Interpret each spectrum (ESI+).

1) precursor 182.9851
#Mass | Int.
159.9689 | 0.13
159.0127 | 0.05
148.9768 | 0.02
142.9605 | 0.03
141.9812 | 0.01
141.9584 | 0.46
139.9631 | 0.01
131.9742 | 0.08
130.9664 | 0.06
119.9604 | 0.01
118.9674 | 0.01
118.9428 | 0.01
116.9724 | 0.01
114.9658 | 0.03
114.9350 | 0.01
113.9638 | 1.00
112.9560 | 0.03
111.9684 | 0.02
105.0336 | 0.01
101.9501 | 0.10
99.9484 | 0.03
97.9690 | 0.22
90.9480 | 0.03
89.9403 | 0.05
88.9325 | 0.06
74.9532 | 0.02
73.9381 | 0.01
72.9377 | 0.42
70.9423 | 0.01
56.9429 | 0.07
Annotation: Likely inorganic or metal-containing ion. Estimated probability 0.80. RT = 6.6 min

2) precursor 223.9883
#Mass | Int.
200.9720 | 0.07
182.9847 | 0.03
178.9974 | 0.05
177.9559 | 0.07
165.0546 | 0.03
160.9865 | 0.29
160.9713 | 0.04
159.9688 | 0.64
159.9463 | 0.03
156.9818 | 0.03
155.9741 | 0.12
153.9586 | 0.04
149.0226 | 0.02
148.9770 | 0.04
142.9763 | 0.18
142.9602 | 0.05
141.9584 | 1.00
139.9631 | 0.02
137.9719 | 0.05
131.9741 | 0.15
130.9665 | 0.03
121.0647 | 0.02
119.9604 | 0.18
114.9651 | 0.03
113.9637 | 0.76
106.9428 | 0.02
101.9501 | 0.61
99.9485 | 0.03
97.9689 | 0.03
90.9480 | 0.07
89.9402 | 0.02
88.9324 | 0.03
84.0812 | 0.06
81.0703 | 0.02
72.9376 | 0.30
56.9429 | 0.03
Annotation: Likely inorganic or metal-containing ion. Estimated probability 0.65. RT = 6.6 min

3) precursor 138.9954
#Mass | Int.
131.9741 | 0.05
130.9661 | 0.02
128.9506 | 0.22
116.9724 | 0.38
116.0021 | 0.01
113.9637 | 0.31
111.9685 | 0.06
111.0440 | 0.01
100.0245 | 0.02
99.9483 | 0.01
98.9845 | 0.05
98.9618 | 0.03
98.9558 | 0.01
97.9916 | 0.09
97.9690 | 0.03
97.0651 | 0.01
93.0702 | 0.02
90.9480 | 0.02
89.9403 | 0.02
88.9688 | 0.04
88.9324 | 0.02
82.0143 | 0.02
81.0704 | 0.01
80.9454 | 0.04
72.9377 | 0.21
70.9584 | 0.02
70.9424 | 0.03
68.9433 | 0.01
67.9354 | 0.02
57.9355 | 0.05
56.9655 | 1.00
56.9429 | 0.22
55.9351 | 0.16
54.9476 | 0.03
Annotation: Likely inorganic or metal-containing ion. Estimated probability 0.80. RT = 6.6 min

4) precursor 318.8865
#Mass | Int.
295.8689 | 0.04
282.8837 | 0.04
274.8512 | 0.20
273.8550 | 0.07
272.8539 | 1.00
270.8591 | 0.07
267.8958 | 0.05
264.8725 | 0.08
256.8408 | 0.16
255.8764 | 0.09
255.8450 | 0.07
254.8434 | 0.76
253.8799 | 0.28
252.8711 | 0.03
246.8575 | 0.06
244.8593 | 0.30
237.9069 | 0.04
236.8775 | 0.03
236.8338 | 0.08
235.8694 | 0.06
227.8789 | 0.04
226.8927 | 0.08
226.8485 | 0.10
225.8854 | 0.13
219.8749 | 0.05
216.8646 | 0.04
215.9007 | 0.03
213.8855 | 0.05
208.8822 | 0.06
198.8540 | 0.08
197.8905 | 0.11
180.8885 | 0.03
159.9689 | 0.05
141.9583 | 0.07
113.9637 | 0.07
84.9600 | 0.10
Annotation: Likely inorganic or metal-containing ion. Estimated probability 0.80. RT = 6.6 min

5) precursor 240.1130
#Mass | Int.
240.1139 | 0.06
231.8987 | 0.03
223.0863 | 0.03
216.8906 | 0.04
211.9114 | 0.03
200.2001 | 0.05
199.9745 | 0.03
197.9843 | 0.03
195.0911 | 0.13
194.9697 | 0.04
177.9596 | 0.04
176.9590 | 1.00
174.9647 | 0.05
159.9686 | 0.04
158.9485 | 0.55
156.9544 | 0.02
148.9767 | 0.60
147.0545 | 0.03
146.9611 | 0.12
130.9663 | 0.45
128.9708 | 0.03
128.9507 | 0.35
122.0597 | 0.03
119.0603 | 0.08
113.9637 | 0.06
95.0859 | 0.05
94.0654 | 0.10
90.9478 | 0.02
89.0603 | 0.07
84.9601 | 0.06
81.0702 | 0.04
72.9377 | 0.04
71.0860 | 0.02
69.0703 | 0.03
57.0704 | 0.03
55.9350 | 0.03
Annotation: Tentative composition C14H14N3O+. This spectrum alone may not be enough to confirm it. Much of the strong signal is not assigned to this ion. RT = 6.6 min

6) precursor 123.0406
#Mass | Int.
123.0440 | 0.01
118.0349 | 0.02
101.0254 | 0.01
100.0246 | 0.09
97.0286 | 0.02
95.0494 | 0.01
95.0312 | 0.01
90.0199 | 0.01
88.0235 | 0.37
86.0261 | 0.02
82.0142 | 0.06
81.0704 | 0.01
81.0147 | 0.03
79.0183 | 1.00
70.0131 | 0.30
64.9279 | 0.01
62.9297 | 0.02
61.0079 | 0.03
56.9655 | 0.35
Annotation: Reads as magnesium adduct ion (MgC4H7N2O+). Estimated probability 0.75. RT = 6.7 min

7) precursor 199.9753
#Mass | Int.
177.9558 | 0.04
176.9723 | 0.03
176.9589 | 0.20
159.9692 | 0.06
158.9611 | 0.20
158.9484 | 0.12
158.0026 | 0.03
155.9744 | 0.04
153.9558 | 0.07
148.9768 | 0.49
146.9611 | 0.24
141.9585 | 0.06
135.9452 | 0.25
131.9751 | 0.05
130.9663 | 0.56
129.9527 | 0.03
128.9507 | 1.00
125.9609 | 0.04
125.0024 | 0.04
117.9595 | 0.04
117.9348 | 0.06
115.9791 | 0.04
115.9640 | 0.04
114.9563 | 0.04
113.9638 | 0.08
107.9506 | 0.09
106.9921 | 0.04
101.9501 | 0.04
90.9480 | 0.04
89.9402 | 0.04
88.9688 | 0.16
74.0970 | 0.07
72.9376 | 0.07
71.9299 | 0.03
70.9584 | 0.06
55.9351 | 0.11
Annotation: Likely inorganic or metal-containing ion. Estimated probability 0.80. RT = 6.7 min

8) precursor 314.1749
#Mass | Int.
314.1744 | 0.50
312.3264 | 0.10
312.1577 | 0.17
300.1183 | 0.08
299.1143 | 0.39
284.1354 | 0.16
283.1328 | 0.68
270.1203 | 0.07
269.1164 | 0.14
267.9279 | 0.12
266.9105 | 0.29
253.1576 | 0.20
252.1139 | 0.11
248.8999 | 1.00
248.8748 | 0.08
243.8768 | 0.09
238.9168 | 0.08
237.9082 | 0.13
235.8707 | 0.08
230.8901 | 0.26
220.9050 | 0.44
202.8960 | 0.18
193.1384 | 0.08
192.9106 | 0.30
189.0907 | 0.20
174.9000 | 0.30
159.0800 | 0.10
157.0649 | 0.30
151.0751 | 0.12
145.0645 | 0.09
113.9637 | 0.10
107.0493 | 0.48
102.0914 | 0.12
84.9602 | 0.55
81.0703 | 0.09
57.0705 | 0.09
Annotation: Tentative composition C19H24NO3+. This spectrum alone may not be enough to confirm it. RT = 6.7 min

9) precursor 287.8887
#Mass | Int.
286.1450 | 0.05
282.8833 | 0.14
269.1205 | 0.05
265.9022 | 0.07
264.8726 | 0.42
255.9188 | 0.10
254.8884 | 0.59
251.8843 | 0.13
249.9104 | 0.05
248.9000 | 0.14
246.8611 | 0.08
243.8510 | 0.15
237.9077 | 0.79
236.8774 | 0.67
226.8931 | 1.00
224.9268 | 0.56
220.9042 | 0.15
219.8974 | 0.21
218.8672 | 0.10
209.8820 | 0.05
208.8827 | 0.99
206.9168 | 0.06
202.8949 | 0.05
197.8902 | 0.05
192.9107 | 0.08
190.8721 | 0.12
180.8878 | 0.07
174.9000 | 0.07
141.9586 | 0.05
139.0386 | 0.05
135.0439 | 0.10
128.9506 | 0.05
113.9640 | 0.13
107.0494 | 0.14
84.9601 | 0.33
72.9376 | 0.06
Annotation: Likely inorganic or metal-containing ion. Estimated probability 0.80. RT = 6.8 min

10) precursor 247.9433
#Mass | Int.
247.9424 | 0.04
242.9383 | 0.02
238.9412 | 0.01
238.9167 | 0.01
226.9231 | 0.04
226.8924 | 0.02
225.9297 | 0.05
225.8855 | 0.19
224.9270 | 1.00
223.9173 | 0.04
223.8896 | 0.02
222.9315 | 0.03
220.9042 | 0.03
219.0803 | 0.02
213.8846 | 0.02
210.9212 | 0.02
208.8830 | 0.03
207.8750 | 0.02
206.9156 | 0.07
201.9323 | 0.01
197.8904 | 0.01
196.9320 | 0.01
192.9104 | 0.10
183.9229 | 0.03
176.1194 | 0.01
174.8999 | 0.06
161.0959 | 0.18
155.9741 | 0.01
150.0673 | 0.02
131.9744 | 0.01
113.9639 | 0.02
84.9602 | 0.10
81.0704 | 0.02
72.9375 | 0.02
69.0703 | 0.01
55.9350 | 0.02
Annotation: Likely inorganic or metal-containing ion. Estimated probability 0.80. RT = 6.8 min

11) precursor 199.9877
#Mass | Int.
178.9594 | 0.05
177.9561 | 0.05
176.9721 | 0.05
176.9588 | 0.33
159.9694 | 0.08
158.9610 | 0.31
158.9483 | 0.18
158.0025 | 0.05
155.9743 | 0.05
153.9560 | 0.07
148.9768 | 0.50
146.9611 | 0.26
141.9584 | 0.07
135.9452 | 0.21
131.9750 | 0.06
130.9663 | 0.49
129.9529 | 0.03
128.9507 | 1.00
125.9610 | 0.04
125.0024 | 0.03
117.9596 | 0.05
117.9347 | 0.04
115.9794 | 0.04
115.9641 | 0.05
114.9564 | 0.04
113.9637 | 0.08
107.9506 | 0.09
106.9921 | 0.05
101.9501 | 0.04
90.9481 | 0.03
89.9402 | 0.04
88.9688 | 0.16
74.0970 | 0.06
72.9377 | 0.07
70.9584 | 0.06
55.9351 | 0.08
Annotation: Likely inorganic or metal-containing ion. Estimated probability 0.80. RT = 6.8 min

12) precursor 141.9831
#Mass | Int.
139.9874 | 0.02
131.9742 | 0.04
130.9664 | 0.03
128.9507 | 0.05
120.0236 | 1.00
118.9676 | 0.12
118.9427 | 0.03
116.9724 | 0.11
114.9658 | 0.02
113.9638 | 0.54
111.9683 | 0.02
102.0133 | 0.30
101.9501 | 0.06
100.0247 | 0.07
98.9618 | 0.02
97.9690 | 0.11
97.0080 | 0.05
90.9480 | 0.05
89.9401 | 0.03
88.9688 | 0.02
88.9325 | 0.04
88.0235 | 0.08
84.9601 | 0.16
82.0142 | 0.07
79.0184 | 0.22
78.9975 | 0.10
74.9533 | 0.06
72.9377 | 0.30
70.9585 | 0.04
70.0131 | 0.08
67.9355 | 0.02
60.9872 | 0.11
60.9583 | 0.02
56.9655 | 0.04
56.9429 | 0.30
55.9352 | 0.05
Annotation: Likely inorganic or metal-containing ion. Estimated probability 0.80. RT = 6.8 min

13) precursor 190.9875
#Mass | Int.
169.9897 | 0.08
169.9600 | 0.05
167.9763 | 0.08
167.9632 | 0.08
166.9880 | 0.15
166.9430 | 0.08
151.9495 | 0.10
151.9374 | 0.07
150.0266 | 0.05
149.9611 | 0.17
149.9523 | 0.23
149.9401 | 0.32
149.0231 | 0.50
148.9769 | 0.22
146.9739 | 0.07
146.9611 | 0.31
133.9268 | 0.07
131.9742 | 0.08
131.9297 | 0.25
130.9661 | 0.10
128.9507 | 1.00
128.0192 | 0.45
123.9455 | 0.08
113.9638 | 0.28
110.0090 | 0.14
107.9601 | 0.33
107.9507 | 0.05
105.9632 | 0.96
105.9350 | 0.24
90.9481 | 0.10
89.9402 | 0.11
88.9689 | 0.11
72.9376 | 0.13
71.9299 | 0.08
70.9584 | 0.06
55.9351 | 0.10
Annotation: Likely inorganic or metal-containing ion. Estimated probability 0.80. RT = 6.8 min

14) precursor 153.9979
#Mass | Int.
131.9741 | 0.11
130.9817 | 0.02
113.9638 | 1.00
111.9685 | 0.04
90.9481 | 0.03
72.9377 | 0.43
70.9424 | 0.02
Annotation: Likely inorganic or metal-containing ion. Estimated probability 0.80. RT = 6.8 min

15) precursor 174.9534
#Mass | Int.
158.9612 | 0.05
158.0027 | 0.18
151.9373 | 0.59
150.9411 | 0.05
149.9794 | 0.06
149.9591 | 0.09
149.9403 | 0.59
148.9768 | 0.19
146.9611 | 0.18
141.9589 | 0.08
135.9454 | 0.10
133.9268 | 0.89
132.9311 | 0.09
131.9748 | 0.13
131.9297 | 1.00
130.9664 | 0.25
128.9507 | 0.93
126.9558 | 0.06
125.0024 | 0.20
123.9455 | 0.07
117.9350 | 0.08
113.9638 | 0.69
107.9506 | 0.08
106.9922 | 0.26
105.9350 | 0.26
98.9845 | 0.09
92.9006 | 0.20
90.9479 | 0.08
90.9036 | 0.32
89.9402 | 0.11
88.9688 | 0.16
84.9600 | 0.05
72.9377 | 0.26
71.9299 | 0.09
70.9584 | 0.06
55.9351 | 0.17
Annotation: Likely inorganic or metal-containing ion. Estimated probability 0.80. RT = 6.8 min

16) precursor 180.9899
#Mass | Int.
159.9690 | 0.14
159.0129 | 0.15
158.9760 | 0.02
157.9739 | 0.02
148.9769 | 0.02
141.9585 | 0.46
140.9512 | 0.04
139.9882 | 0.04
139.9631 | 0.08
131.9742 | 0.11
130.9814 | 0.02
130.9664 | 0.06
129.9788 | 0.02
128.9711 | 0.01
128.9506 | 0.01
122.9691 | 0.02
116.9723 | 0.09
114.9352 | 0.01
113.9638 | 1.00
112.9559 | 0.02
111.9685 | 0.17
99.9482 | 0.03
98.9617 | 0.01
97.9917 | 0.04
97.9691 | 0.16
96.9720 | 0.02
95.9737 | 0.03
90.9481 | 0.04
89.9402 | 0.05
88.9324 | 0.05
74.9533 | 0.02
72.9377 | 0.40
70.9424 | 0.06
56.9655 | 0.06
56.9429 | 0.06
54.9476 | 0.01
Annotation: Likely inorganic or metal-containing ion. Estimated probability 0.80. RT = 6.9 min

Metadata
Source: Nelumbo nucifera
Instrument: Q Exactive
Study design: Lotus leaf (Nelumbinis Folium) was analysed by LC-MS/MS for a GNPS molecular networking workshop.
Sample metadata: method: Q Exactive; material: leaf
Title: Workshop molecular network
Keywords: Lotus leaf (Nelumbinis Folium), GNPS
